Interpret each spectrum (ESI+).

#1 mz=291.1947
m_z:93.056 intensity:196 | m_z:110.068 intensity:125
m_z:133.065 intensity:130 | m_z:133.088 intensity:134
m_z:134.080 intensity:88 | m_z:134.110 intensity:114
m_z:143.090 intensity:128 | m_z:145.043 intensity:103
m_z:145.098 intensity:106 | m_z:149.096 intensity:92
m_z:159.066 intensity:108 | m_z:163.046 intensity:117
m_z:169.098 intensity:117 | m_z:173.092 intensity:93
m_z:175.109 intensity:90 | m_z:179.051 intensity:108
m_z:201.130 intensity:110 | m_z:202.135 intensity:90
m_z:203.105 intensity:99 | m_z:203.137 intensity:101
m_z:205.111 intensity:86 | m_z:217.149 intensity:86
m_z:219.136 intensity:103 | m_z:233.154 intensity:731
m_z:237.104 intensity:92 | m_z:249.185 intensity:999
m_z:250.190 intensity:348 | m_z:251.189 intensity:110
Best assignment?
Best ion formula, uncertain: C18H27O3+. Estimated probability 0.83. RT = 6.7 min.
Peak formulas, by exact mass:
- 249.185 C16H25O2+
- 233.154 C15H21O2+
- 219.136 C14H19O2+
- 203.105 C13H15O2+
- 149.096 C10H13O+
- 133.065 C9H9O+
- 93.056 C3H9O3+

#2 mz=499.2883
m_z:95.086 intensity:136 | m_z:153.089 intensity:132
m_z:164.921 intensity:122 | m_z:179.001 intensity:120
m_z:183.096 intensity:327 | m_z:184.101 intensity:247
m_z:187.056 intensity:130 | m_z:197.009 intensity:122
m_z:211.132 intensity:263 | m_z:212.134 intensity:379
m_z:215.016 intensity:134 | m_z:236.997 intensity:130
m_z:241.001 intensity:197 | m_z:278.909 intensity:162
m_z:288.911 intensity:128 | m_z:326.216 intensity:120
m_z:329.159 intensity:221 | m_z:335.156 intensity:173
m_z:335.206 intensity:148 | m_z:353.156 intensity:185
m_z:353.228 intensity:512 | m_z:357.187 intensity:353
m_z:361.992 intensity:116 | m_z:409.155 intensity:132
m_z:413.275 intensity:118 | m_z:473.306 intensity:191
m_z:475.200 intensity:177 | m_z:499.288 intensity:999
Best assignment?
Best ion formula, uncertain: C24H44NaO9+. This scan alone may not settle the call. RT = 6.7 min

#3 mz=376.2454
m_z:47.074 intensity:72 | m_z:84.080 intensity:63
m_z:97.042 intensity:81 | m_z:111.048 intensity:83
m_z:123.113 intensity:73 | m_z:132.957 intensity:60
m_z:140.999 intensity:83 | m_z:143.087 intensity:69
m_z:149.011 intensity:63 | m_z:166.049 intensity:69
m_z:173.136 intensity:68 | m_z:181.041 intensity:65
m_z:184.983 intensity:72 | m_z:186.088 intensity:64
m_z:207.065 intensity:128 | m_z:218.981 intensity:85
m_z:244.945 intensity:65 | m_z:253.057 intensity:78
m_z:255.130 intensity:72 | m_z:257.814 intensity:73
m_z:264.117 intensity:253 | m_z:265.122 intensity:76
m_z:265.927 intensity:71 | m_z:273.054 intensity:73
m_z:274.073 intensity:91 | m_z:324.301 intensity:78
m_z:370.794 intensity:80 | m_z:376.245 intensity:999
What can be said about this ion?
Best ion formula, uncertain: C20H35NNaO4+. This ion alone may not settle the call. RT = 6.9 min

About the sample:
Source: Staphylococcus aureus
Acquired on: maXis
Preparation in this study: Isolates grown on Todd Hewitt agar plates, extracted and analyzed by LC-MS on a maXis qTOF.
Study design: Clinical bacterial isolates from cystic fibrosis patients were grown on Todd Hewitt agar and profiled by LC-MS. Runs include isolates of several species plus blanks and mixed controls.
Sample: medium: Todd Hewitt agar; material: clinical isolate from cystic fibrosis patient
Title: CF Strains Todd Hewitt Agar
Keywords: Cystic fibrosis, bacterial isolates
Repository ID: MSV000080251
